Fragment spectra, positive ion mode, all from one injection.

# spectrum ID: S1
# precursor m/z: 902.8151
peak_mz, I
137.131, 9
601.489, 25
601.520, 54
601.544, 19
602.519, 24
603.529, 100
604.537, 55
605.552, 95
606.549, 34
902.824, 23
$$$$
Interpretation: The ion is C57H108NO6+. Class: Glycerolipids. Estimated probability 0.99. Retention 9.0 min. Collision energy 20.
Peak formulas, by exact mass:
- 137.131: C10H17+
- 601.520: C39H69O4+
- 602.519: C38H68NO4+
- 605.552: C39H73O4+
- 606.549: C38H72NO4+
- 902.824: precursor

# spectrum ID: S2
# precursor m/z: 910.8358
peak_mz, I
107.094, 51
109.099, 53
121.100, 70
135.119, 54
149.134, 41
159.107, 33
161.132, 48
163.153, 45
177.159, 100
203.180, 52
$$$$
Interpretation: By mass alone: 161.132 C12H17+, 149.134 C11H17+. No formula scored well. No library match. Retention 10.1 min. Collision energy 20.

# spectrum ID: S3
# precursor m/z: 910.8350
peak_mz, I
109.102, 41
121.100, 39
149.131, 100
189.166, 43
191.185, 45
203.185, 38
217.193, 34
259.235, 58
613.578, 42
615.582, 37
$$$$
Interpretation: By mass alone: 109.102 C8H13+. No formula scored well. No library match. Retention 10.1 min. Collision energy 20.

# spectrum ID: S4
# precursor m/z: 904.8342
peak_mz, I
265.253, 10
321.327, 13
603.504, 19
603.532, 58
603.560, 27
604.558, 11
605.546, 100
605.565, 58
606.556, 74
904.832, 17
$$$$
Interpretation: Best ion formula, uncertain: C57H110NO6+. Class: Glycerolipids. Estimated probability 0.74. Retention 9.4 min. Collision energy 20.
Peak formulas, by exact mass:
- 265.253: C18H33O+
- 603.532: C39H71O4+
- 605.546: C39H73O4+
- 904.832: precursor

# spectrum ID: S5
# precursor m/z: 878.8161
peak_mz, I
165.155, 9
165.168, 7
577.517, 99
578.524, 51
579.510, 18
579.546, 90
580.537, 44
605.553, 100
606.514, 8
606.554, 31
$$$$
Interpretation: C55H108NO6+; most likely C55H104O6 as [M+NH4]+. No structure assigned. This scan alone may not settle the call. Estimated probability 0.92. Retention 9.3 min. Collision energy 20.
Peak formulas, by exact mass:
- 577.517: C37H69O4+
- 605.553: C39H73O4+

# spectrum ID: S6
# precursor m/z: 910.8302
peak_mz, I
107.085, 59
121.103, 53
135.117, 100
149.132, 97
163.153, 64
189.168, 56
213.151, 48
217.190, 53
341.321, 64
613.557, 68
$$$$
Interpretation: By mass alone: 149.132 C11H17+, 135.117 C10H15+, 107.085 C8H11+. No formula scored well. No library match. Retention 10.1 min. Collision energy 20.

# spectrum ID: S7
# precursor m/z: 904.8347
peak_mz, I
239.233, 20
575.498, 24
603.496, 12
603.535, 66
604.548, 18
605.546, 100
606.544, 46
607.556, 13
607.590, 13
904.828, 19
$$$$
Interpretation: Best ion formula, uncertain: C57H110NO6+. Class: Glycerolipids. Estimated probability 0.78. Retention 9.4 min. Collision energy 20.
Peak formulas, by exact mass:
- 603.535: C39H71O4+
- 604.548: C35H74NO6+
- 606.544: C38H72NO4+
- 904.828: precursor

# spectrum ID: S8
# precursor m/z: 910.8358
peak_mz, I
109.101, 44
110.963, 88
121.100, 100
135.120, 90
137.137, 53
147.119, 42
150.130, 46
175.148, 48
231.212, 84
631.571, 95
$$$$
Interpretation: By mass alone: 109.101 C8H13+. No formula scored well. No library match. Retention 10.1 min. Collision energy 20.

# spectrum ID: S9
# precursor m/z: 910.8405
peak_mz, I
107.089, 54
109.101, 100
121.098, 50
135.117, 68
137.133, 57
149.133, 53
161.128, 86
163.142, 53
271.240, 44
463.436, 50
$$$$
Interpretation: By mass alone: 149.133 C11H17+, 137.133 C10H17+, 135.117 C10H15+, 109.101 C8H13+. No formula scored well. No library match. Retention 10.1 min. Collision energy 20.

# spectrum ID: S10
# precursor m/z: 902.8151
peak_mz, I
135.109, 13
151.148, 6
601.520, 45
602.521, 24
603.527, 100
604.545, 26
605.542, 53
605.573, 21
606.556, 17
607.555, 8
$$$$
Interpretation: The ion is C57H108NO6+. Class: Glycerolipids. Estimated probability 1.00. Retention 9.0 min. Collision energy 20.
Peak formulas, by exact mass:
- 151.148: C11H19+
- 601.520: C39H69O4+
- 604.545: C39H72O4+•
- 605.542: C38H71NO4+•

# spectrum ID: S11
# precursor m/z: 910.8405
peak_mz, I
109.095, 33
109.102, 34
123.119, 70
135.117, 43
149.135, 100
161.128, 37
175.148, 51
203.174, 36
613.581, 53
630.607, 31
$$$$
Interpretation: By mass alone: 135.117 C10H15+, 109.102 C8H13+. No formula scored well. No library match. Retention 10.1 min. Collision energy 20.

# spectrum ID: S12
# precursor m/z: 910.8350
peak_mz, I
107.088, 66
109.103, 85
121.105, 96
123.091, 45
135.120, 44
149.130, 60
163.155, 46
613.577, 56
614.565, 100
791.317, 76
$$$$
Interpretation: By mass alone: 163.155 C6H19N4O+, 123.091 C7H11N2+. No formula scored well. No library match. Retention 10.1 min. Collision energy 20.

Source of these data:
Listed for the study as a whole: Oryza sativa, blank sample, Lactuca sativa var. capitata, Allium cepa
Instrument: Waters Xevo G2 Q-Tof
Sample metadata: organism: Ananas comosus; tissue: pericarp
Project: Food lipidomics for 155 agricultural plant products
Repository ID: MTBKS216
